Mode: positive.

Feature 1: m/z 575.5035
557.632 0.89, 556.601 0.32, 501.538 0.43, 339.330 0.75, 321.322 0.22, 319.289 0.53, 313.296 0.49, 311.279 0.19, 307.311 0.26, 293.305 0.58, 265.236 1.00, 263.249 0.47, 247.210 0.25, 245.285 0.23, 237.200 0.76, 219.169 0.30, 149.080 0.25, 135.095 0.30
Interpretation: Ion formula probably C37H67O4+. This scan alone may not settle the call. Much of the strong signal is not assigned to this ion. Retention time: 59.5 min.

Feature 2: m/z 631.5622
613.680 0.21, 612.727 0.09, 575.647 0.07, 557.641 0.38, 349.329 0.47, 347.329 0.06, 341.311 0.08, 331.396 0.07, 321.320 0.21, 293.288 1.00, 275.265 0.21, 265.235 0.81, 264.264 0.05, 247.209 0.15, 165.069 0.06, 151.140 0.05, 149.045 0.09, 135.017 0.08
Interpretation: Ion formula probably C41H75O4+. This scan alone may not settle the call. Retention time: 59.3 min.

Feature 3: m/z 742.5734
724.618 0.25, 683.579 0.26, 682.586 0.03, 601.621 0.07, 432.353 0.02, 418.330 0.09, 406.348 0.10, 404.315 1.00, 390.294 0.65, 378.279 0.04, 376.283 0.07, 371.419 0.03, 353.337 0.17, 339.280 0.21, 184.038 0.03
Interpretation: Ion formula probably C42H81NO7P+. This scan alone may not settle the call. Retention time: 59.4 min.

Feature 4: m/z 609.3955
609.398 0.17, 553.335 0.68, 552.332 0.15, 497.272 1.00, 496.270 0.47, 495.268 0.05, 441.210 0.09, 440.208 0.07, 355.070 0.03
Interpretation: Ion formula probably C38H56O4P+. What was isolated is the M+2 isotope of that ion. Retention time: 59.0 min.

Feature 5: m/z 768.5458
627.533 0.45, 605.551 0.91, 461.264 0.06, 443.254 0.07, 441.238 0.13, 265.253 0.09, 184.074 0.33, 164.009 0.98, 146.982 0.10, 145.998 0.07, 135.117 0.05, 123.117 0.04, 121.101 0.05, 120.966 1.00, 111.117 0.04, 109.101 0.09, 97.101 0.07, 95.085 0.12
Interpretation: Ion formula C41H80NNaO8P+; adduct and structure open. Likely class: Glycerophospholipids. Retention time: 59.0 min.
Peak assignments: 627.533: C39H72NaO4+; 461.264: C21H43NaO7P+; 443.254: C21H41NaO6P+; 441.238: C21H39NaO6P+; 265.253: C18H33O+; 164.009: C2H8NNaO4P+; 146.982: C2H5NaO4P+; 145.998: C2H6NNaO3P+; 135.117: C10H15+; 123.117: C9H15+; 121.101: C9H13+; 111.117: C8H15+; 109.101: C8H13+; 97.101: C7H13+; 95.085: C7H11+

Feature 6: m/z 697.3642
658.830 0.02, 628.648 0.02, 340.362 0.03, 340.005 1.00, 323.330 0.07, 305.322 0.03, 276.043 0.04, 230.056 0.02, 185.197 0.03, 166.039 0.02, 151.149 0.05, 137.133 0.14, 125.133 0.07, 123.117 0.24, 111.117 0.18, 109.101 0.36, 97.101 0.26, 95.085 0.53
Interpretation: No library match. Formula: undetermined. Small ions: 151.149 C11H19+, 137.133 C10H17+, 125.133 C9H17+, 123.117 C9H15+, 111.117 C8H15+, 109.101 C8H13+, 97.101 C7H13+, 95.085 C7H11+. Retention time: 59.4 min.

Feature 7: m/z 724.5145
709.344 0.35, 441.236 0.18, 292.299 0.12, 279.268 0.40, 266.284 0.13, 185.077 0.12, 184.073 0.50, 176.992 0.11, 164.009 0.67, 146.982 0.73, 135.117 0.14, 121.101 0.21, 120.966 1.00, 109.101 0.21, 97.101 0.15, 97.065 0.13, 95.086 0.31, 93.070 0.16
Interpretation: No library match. Formula: undetermined. Small ions: 135.117 C10H15+, 121.101 C9H13+, 109.101 C8H13+, 97.101 C7H13+, 97.065 C6H9O+, 95.086 C7H11+, 93.070 C7H9+. Retention time: 59.1 min.

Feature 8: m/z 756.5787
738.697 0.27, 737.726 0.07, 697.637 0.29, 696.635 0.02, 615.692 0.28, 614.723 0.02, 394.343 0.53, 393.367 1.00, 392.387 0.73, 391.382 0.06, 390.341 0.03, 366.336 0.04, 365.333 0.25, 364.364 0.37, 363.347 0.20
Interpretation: Ion formula probably C43H81NO7P+. What was isolated is the M+2 isotope of that ion. Retention time: 59.3 min.

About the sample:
Source: Homo sapiens
Acquired on: LTQ Orbitrap Velos
Method: lipidomics, positive mode
Material: Calu-3 2B4 cells
Time: 0 hours
Treatment: mock infection
Dataset: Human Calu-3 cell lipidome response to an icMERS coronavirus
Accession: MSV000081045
